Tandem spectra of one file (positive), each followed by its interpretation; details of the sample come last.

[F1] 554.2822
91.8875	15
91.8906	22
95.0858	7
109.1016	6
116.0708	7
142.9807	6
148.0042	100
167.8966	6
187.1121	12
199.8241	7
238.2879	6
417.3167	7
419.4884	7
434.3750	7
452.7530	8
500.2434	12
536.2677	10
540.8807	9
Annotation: Small ions: 116.0708 C5H10NO2+, 109.1016 C8H13+, 95.0858 C7H11+. Retention time: 3.4 min.

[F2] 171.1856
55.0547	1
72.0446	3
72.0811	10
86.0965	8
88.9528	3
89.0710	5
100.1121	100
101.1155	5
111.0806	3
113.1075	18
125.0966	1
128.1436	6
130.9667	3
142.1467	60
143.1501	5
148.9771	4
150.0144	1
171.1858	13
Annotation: C10H23N2+; most likely C10H22N2 as [M+H]+. No structure assigned. Retention time: 3.5 min.
Assigned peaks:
171.1858 C10H23N2+ (precursor)
128.1436 C8H18N+ (loss of C2H5N)
113.1075 C6H13N2+ (loss of C4H10)
100.1121 C6H14N+ (loss of C4H9N)
86.0965 C5H12N+ (loss of C5H11N)
72.0811 C4H10N+ (loss of C6H13N)
Chance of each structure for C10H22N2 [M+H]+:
N,N,N',N'-tetraethylethene-1,2-diamine, CCN(C=CN(CC)CC)CC 0.17
not listed 0.83

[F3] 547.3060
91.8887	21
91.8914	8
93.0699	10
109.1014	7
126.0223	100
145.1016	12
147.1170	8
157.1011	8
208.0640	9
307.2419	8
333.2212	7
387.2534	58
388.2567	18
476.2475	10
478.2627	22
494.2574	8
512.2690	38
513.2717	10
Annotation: C26H47N2O8S+; most likely C26H43NO8S as [M+NH4]+. No structure assigned. This scan alone may not settle the call. Retention time: 3.5 min.
Assigned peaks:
512.2690 C26H42NO7S+ (loss of H2O + NH3)
494.2574 C26H40NO6S+ (loss of 2 H2O + NH3)
476.2475 C26H38NO5S+ (loss of H9NO3)
387.2534 C24H35O4+ (loss of C2H12N2O4S)
208.0640 C7H14NO4S+
157.1011 C12H13+
147.1170 C11H15+
145.1016 C11H13+
126.0223 C2H8NO3S+
109.1014 C8H13+
93.0699 C7H9+

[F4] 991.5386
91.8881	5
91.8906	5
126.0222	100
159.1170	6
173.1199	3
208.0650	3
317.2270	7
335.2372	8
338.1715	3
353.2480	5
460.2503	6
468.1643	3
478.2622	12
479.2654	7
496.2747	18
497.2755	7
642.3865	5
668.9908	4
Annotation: Best ion formula, uncertain: C52H83N2O12S2+. Retention time: 3.5 min.
Assigned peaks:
159.1170 C12H15+
126.0222 C2H8NO3S+

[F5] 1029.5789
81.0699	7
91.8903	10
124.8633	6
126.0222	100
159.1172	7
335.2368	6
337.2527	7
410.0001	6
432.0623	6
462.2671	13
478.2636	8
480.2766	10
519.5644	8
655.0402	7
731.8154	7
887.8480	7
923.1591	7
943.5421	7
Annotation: Small ions: 159.1172 C12H15+, 81.0699 C6H9+. Retention time: 3.5 min.

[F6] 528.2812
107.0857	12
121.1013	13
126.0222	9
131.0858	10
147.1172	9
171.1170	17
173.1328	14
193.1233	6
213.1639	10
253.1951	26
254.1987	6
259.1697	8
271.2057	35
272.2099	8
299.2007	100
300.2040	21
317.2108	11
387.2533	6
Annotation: C26H42NO10+; most likely C26H38O10 as [M+NH4]+. No structure assigned. Retention time: 3.5 min.
Assigned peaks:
387.2533 C24H35O4+ (loss of C2H7NO6)
317.2108 C20H29O3+
299.2007 C20H27O2+
271.2057 C19H27O+
259.1697 C17H23O2+
253.1951 C19H25+
213.1639 C16H21+
193.1233 C12H17O2+
173.1328 C13H17+
171.1170 C13H15+
147.1172 C11H15+
131.0858 C10H11+
121.1013 C9H13+
107.0857 C8H11+

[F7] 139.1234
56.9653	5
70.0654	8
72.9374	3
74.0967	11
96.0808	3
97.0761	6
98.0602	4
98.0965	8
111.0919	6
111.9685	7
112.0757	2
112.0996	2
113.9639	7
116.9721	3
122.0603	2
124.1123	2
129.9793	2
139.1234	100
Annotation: Best ion formula, uncertain: C8H15N2+. This scan alone may not settle the call. Retention time: 3.5 min.
Assigned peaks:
139.1234 C8H15N2+ (precursor)
111.0919 C6H11N2+ (loss of C2H4)
98.0965 C6H12N+ (loss of C2H3N)
97.0761 C5H9N2+ (loss of C3H6)
96.0808 C6H10N+ (loss of C2H5N)
74.0967 C4H12N+ (loss of C4H3N)
70.0654 C4H8N+ (loss of C4H7N)

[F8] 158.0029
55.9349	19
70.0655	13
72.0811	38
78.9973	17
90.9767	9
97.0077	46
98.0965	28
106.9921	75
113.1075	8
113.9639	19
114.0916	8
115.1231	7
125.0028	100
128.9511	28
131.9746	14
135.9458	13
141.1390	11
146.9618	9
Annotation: Unassigned. Retention time: 3.5 min.

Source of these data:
Sample origin: Mus musculus
MS platform: Q Exactive
Study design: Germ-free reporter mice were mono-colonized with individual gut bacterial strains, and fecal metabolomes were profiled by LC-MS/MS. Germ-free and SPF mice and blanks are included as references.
Treatment: mono-colonized with Prevotella disiens
Material: feces
Title: Mono-Colonized GF Reporter Mice
